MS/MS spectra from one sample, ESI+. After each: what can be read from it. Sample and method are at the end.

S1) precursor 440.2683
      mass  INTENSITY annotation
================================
    81.070         70    C6H9+
    83.086         68   C6H11+
    93.070         52    C7H9+
    95.086         83   C7H11+
    99.008        260  C4H3O3+
   101.023        116  C4H5O3+
   107.086         71   C8H11+
   109.101         83   C8H13+
   117.018         66  C4H5O4+
   119.085         52   C9H11+
   180.980        230 C4H5O6S+
   183.117         65  C14H15+
   198.991       1000 C4H7O7S+
   405.315        641
[M+NH4]+ of C20H38O7S; probably Docusate, CCCCC(CC)COC(=O)CC(C(=O)OCC(CC)CCCC)S(=O)(=O)O or a near isomer. Likely class: Fatty Acyls. Estimated probability 0.72. It comes off at 11.4 min.
Ranked candidates for C20H38O7S [M+NH4]+: Docusate, CCCCC(CC)COC(=O)CC(C(=O)OCC(CC)CCCC)S(=O)(=O)O, p=6% | 1,4-di(octan-3-yloxy)-1,4-dioxobutane-2-sulfonic acid, CCCCCC(CC)OC(=O)CC(C(=O)OC(CC)CCCCC)S(=O)(=O)O, p=5% | other, p=89%

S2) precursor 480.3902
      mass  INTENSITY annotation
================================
    81.070        210    C6H9+
    83.086        152   C6H11+
    89.060        795
    95.085        300   C7H11+
   107.086        159   C8H11+
   109.101        193   C8H13+
   119.086        110   C9H11+
   123.117        139   C9H15+
   131.070        112 C6H11O3+
   133.086        476
   135.117        110  C10H15+
   149.023        110
   195.123       1000 C8H19O5+
   480.397        124
Ion C25H54NO7+, likely [M+NH4]+ of C25H50O7; structure open. Estimated probability 0.89. It comes off at 11.5 min.
Ranked candidates for C25H50O7 [M+NH4]+: CCCCCCCCCCCCCCCC(=O)OCOCCOCCOCCOCCO (in silico), p=21% | other, p=79%

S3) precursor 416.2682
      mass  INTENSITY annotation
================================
    85.101        158   C6H13+
    89.060        968  C4H9O2+
   107.071         64 C4H11O3+
   133.086        349
   151.097        935 C6H15O4+
   257.248         49 C16H33O2+
   319.284       1000 C18H39O4+ (loss of H3NO3S)
[M+NH4]+ of C18H38O7S; probably 2-[2-(2-dodecoxyethoxy)ethoxy]ethyl hydrogen sulfate, CCCCCCCCCCCCOCCOCCOCCOS(=O)(=O)O or a near isomer. Likely class: Organic sulfuric acids and derivatives. Estimated probability 0.70. It comes off at 11.5 min.
Ranked candidates for C18H38O7S [M+NH4]+: 2-[2-(2-dodecoxyethoxy)ethoxy]ethyl hydrogen sulfate, CCCCCCCCCCCCOCCOCCOCCOS(=O)(=O)O, p=70% | other, p=30%

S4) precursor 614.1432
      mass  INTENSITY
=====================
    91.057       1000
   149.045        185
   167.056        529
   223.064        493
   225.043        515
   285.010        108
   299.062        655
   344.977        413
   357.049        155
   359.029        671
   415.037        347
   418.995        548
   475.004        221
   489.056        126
Likely siloxane background ion. Estimated probability 0.95. It comes off at 11.5 min.

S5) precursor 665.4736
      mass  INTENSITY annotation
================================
    84.081        246  C5H10N+
    95.086        170   C7H11+
   109.101        322   C8H13+
   137.133        284  C10H17+
   147.113        205 C6H15N2O2+
   175.148        212  C13H19+
   235.170        189 C15H23O2+
   249.184        256 C16H25O2+
   253.180        392 C15H25O3+
   267.195        544 C16H27O3+
   395.292        229
   399.287        279
   413.301       1000 C22H41N2O5+
   665.475        355 C37H65N2O8+ precursor
Ion C37H65N2O8+, likely [M+H]+ of C37H64N2O8; structure open. Estimated probability 0.84. It comes off at 11.5 min.

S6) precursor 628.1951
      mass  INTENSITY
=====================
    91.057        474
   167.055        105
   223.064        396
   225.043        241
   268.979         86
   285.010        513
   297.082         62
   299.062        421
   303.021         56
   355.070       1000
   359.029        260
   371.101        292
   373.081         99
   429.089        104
Likely siloxane background ion. Estimated probability 0.95. It comes off at 11.5 min.

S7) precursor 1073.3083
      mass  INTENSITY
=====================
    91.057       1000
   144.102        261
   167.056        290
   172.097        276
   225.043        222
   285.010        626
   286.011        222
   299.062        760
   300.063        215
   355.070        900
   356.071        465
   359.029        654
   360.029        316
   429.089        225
Likely siloxane background ion. Estimated probability 0.95. It comes off at 11.6 min.

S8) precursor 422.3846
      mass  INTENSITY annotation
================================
    81.070         72    C6H9+
    83.086         48   C6H11+
    85.101        170   C6H13+
    89.060        913
    95.086         86   C7H11+
   107.070        102 C4H11O3+
   109.101         95   C8H13+
   133.086        567
   151.097         99 C6H15O4+
   177.112        132
   195.123       1000 C8H19O5+
   404.304         50
   404.355         54
   405.358         79 C23H49O5+ (loss of NH3)
Ion C23H52NO5+, likely [M+NH4]+ of C23H48O5; structure open. Estimated probability 0.90. It comes off at 11.6 min.
Ranked candidates for C23H48O5 [M+NH4]+: 2-[2-[2-(2-pentadecoxyethoxy)ethoxy]ethoxy]ethanol, CCCCCCCCCCCCCCCOCCOCCOCCOCCO, p=48% | other, p=52%

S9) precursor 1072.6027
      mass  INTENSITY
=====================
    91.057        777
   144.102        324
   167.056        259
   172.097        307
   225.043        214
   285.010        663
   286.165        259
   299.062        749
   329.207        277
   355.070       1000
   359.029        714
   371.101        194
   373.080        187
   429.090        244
Likely siloxane background ion. Estimated probability 0.95. It comes off at 11.6 min.

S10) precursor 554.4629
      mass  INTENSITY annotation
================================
    83.086         59   C6H11+
    85.101        184   C6H13+
    89.060       1000
    91.058         62
    97.101         56   C7H13+
   117.091         46 C6H13O2+
   133.086        586
   167.055         62 C5H11O6+
   177.112        209
   299.294         54 C19H39O2+
   327.202         96 C14H31O8+
   371.065         74
   418.995        191
   537.436        140 C29H61O8+ (loss of NH3)
Tentatively CCCCCCCCCCCCCCCOCCOCCOCCOCCOCCOCCOCCO or a related isomer (C29H60O8, [M+NH4]+). Likely class: Organooxygen compounds. Estimated probability 0.51. It comes off at 11.6 min.
Ranked candidates for C29H60O8 [M+NH4]+: CCCCCCCCCCCCCCCOCCOCCOCCOCCOCCOCCOCCO, p=42% | other, p=58%

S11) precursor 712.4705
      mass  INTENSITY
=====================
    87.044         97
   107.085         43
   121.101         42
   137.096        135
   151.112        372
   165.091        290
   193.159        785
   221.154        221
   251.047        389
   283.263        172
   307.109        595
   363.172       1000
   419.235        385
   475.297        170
Small ions: 165.091 C10H13O2+, 151.112 C10H15O+, 137.096 C9H13O+, 87.044 C4H7O2+. Ranked ion formulas (unconfirmed): C42H67NO6P+ (100% of fragment height). It comes off at 11.6 min.

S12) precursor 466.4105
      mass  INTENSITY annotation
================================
    83.086         44   C6H11+
    85.101        182   C6H13+
    89.060       1000
    97.101         52   C7H13+
   133.086        549
   151.096         48 C6H15O4+
   177.112        101
   239.149        219 C10H23O6+
   449.384        229 C25H53O6+ (loss of NH3)
Tentatively CCCCCCCCCCCCCCCOCCOCCOCCOCCOCCO or a related isomer (C25H52O6, [M+NH4]+). Likely class: Organooxygen compounds. Estimated probability 0.54. It comes off at 11.6 min.
Ranked candidates for C25H52O6 [M+NH4]+: CCCCCCCCCCCCCCCOCCOCCOCCOCCOCCO, p=54% | other, p=46%

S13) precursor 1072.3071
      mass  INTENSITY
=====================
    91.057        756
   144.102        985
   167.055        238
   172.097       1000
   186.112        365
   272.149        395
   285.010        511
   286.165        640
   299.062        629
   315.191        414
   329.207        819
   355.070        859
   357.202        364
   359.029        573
Likely siloxane background ion. Estimated probability 0.95. It comes off at 11.6 min.

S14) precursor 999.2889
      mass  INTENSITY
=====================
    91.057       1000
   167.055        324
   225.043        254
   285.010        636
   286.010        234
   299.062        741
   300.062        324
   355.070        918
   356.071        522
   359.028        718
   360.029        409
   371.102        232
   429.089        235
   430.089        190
Likely siloxane background ion. Estimated probability 0.95. It comes off at 11.6 min.

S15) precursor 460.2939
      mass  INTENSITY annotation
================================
    85.101        121   C6H13+
    89.060        777  C4H9O2+
   107.070         60 C4H11O3+
   133.086        363
   151.096         61 C6H15O4+
   177.112         99 C8H17O4+
   195.123        359 C8H19O5+
   257.247         47 C16H33O2+
   363.311       1000 C20H43O5+ (loss of H3NO3S)
[M+NH4]+ of C20H42O8S; probably CCCCCCCCCCCCOCCOCCOCCOCCOS(=O)(=O)O or a near isomer. Likely class: Organic sulfuric acids and derivatives. Estimated probability 0.75. It comes off at 11.6 min.
Ranked candidates for C20H42O8S [M+NH4]+: CCCCCCCCCCCCOCCOCCOCCOCCOS(=O)(=O)O, p=75% | other, p=25%

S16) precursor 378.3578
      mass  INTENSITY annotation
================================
    85.101        193   C6H13+
    89.060       1000
   107.070         63 C4H11O3+
   133.086        254
   151.097        738 C6H15O4+
   361.331        154 C21H45O4+ (loss of NH3)
Tentatively 2-[2-(2-pentadecoxyethoxy)ethoxy]ethanol, CCCCCCCCCCCCCCCOCCOCCOCCO or a related isomer (C21H44O4, [M+NH4]+). Likely class: Organooxygen compounds. Estimated probability 0.66. It comes off at 11.6 min.
Ranked candidates for C21H44O4 [M+NH4]+: 2-[2-(2-pentadecoxyethoxy)ethoxy]ethanol, CCCCCCCCCCCCCCCOCCOCCOCCO, p=66% | other, p=34%

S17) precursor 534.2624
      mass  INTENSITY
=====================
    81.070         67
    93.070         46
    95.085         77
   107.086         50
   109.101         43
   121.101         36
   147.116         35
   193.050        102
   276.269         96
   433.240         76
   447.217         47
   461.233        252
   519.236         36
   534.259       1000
Small ions: 147.116 C11H15+, 109.101 C8H13+, 107.086 C8H11+, 95.085 C7H11+, 93.070 C7H9+, 81.070 C6H9+. It comes off at 11.6 min.

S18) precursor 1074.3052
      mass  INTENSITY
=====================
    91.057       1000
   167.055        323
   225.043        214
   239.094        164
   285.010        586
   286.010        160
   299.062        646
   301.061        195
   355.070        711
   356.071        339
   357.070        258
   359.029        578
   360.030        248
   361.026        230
Likely siloxane background ion. Estimated probability 0.95. It comes off at 11.7 min.

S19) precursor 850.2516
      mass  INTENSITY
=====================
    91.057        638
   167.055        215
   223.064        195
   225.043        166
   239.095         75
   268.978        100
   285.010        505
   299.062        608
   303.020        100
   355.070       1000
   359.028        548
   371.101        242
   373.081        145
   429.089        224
Likely siloxane background ion. Estimated probability 0.95. It comes off at 11.7 min.

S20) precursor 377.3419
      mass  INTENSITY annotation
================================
    81.070        384    C6H9+
    83.086        187   C6H11+
    93.070        134    C7H9+
    95.085        410   C7H11+
    97.101        154   C7H13+
   107.085        200   C8H11+
   109.101        358   C8H13+
   121.101        235
   123.117        217   C9H15+
   135.117        161  C10H15+
   139.112        147  C9H15O+
   149.133        114  C11H17+
   359.331       1000 C25H43O+ (loss of H2O)
   377.343        115 C25H45O2+ precursor
Ion formula C25H45O2+; adduct and structure open. Likely class: Fatty Acyls. Estimated probability 1.00. It comes off at 11.7 min.

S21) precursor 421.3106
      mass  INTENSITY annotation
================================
    81.070        450    C6H9+
    83.086        246   C6H11+
    93.070        156    C7H9+
    95.086        264   C7H11+
    97.101        127   C7H13+
   107.085        213   C8H11+
   109.101        238   C8H13+
   121.101        149
   123.117        192   C9H15+
   133.101        176
   159.117        134  C12H15+
   225.127        260 C16H17O+
   403.302        162
   421.307       1000 C29H41O2+ precursor
Ion formula C29H41O2+; adduct and structure open. This scan alone may not settle the call. Estimated probability 0.96. It comes off at 11.7 min.

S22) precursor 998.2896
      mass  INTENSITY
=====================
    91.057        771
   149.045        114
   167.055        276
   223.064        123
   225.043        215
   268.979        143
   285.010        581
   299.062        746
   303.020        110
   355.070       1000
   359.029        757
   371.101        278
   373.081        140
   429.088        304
Likely siloxane background ion. Estimated probability 0.95. It comes off at 11.7 min.

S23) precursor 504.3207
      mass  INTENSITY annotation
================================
    85.101        159   C6H13+
    89.060        897  C4H9O2+
   133.086        555
   151.097         42 C6H15O4+
   177.112        130 C8H17O4+
   239.149        238 C10H23O6+
   257.248         77 C16H33O2+
   301.274         47 C18H37O3+
   407.337       1000 C22H47O6+ (loss of H3NO3S)
[M+NH4]+ of C22H46O9S; probably C12-alkyl-5-ethoxy-sulfate, CCCCCCCCCCCCOCCOCCOCCOCCOCCOS(=O)(=O)O or a near isomer. Likely class: Organic sulfuric acids and derivatives. Estimated probability 0.74. It comes off at 11.7 min.
Ranked candidates for C22H46O9S [M+NH4]+: C12-alkyl-5-ethoxy-sulfate, CCCCCCCCCCCCOCCOCCOCCOCCOCCOS(=O)(=O)O, p=74% | other, p=26%

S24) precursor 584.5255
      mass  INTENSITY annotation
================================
    84.044         97  C4H6NO+
    98.060         98  C5H8NO+
   110.060        102  C6H8NO+
   116.071        100 C5H10NO2+
   146.081        107 C6H12NO3+
   278.247        279 C18H32NO+
   292.263        161 C19H34NO+
   296.258        289 C18H34NO2+
   310.274       1000 C19H36NO2+
   328.285        164 C19H38NO3+
   534.488        116 C34H64NO3+ (loss of CH6O2)
   548.503        297 C35H66NO3+ (loss of 2 H2O)
   552.501         98
   566.515        438 C35H68NO4+ (loss of H2O)
Probably Cer 35:1;O4, C35H69NO5, as [M+H]+. Estimated probability 0.83. It comes off at 11.7 min.

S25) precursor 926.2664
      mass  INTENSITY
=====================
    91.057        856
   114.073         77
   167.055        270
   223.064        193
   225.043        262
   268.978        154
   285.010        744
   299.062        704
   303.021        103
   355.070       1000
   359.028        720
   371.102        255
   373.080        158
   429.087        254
Likely siloxane background ion. Estimated probability 0.95. It comes off at 11.8 min.

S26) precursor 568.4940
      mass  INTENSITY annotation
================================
    76.039        197 C2H6NO2+
    81.070        364    C6H9+
    83.086        188   C6H11+
    91.057        228
    93.070        188    C7H9+
    95.085        260   C7H11+
   107.086        175   C8H11+
   109.101        185   C8H13+
   237.080        443
   285.010        195
   299.062        625
   306.279        192 C20H36NO+
   355.071        277
   550.483       1000 C34H64NO4+ (loss of H2O)
Probably Cer 34:2;O4, C34H65NO5, as [M+H]+. Estimated probability 0.76. It comes off at 11.8 min.

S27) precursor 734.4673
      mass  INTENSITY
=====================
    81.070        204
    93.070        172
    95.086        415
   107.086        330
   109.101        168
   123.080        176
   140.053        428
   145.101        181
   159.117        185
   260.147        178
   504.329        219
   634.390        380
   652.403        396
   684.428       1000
Small ions: 159.117 C12H15+, 145.101 C11H13+, 109.101 C8H13+, 107.086 C8H11+, 95.086 C7H11+, 93.070 C7H9+, 81.070 C6H9+. It comes off at 11.8 min.

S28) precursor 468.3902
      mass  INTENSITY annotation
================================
    83.086         41   C6H11+
    85.101        172   C6H13+
    89.060       1000
    95.086         58   C7H11+
    97.101         54   C7H13+
   133.086        489
   177.112        146
   257.248         61 C16H33O2+
   283.175        121 C12H27O7+
   451.363        211 C24H51O7+ (loss of NH3)
Ion C24H54NO7+, likely [M+NH4]+ of C24H50O7; structure open. Likely class: Organooxygen compounds. Estimated probability 0.80. It comes off at 11.8 min.
Ranked candidates for C24H50O7 [M+NH4]+: Hexaethylene glycol monododecyl ether, CCCCCCCCCCCCOCCOCCOCCOCCOCCOCCO, p=20% | CCCCCCCCCCC(C)OCCOCCOCCOCCOCCOCCO (in silico), p=5% | other, p=75%

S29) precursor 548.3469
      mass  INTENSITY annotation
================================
    85.101        148   C6H13+
    89.060       1000  C4H9O2+
    97.101         48   C7H13+
   133.086        556
   177.112        194 C8H17O4+
   257.248        113 C16H33O2+
   283.175        191 C12H27O7+
   301.274         44 C18H37O3+
   451.363        762 C24H51O7+ (loss of H3NO3S)
   468.389         98
Tentatively CCCCCCCCCCCCOCCOCCOCCOCCOCCOCCOS(=O)(=O)O or a related isomer (C24H50O10S, [M+NH4]+). Likely class: Organic sulfuric acids and derivatives. Estimated probability 0.70. It comes off at 11.8 min.
Ranked candidates for C24H50O10S [M+NH4]+: CCCCCCCCCCCCOCCOCCOCCOCCOCCOCCOS(=O)(=O)O, p=70% | other, p=30%

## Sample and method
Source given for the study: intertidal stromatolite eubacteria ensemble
MS platform: Q Exactive
Sample: method: C18 reverse phase, positive ESI, Q Exactive; setting: stromatolite barrage pool; material: pool water (dissolved organic matter); site: S6; extract: methanol (100%)
Title: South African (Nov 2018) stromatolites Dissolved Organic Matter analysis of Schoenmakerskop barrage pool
